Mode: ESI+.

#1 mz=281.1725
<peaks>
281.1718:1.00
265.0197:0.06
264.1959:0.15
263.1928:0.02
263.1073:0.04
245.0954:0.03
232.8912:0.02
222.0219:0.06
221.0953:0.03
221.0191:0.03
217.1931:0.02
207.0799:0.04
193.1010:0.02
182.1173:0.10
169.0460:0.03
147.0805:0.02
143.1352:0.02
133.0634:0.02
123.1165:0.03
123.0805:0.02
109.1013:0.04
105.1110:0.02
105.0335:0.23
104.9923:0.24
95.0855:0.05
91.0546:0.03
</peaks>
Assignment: Tentative composition C14H26NaO4+. The call may need more than this one scan. RT = 6.5 min

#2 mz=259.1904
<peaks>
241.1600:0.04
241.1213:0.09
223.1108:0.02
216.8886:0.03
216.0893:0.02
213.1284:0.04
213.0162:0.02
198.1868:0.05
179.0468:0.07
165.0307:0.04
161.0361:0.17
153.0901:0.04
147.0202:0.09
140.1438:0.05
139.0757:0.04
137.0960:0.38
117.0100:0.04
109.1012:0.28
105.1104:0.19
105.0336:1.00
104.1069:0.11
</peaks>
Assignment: Fragments with one fitting formula: 109.1012 C8H13+. RT = 6.6 min

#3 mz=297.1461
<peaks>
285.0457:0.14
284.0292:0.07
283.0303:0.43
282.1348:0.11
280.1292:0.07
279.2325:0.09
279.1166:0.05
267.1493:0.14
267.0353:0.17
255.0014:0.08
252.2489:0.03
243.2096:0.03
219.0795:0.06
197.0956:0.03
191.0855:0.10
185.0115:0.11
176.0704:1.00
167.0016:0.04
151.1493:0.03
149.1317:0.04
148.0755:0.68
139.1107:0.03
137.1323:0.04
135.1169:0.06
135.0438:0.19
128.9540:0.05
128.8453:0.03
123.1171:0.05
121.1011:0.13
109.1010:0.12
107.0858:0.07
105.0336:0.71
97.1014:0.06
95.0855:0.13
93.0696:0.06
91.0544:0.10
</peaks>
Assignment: Fragments with one fitting formula: 135.1169 C10H15+, 123.1171 C9H15+, 121.1011 C9H13+, 109.1010 C8H13+, 107.0858 C8H11+, 97.1014 C7H13+, 95.0855 C7H11+, 93.0696 C7H9+, 91.0544 C7H7+. RT = 6.8 min

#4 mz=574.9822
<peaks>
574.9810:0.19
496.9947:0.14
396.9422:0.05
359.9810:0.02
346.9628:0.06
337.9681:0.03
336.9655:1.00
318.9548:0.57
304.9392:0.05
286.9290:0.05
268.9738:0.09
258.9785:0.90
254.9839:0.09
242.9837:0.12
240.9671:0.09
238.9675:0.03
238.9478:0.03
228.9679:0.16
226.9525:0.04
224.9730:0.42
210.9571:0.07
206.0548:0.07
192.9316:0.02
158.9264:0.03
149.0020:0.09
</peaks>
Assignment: Reads as inorganic or metal-containing ion. RT = 6.9 min

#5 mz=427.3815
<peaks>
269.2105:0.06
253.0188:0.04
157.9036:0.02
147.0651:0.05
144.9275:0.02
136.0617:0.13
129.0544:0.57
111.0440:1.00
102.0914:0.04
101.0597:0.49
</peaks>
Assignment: Fragments with one fitting formula: 136.0617 C5H6N5+, 111.0440 C6H7O2+, 101.0597 C5H9O2+. RT = 7.0 min

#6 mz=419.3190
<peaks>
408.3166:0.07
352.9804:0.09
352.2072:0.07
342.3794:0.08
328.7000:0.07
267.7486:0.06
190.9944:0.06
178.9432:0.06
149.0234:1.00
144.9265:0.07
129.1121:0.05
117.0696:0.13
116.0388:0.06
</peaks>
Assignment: Fragments with one fitting formula: 117.0696 C9H9+. Formula candidates: C23H47O4S+, score 0.08. RT = 7.1 min

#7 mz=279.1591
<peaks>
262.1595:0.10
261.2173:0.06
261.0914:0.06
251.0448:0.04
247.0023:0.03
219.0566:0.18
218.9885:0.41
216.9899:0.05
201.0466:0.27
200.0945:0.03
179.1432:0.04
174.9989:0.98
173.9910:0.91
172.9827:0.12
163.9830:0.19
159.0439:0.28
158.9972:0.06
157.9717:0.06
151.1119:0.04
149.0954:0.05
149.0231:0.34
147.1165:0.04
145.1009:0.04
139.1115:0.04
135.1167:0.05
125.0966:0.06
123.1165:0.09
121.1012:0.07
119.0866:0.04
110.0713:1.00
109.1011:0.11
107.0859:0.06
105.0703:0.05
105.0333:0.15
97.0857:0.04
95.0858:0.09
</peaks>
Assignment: Tentative composition C16H23O4+. RT = 7.2 min

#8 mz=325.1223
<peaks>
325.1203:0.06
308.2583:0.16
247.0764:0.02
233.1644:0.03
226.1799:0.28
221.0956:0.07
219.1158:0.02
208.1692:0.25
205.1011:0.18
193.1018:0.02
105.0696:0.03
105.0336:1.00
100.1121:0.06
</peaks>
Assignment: Fragments with one fitting formula: 100.1121 C6H14N+. Formula candidates: C23H17O2+, score 0.42. RT = 7.3 min

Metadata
Sample origin: Homo sapiens
Acquired on: LTQ Orbitrap Velos
This injection: strain: Calu-3; extract: MPLEx chloroform/methanol, organic phase (lipids); treatment: mock infection; time: 36 h; material: cultured lung cells, lipid extract; method: lipidomics LC-MS/MS, positive mode, C18 column, LTQ Orbitrap Velos
Dataset: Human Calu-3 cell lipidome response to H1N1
Keywords: omics, lipidomics, H7N9
Accession: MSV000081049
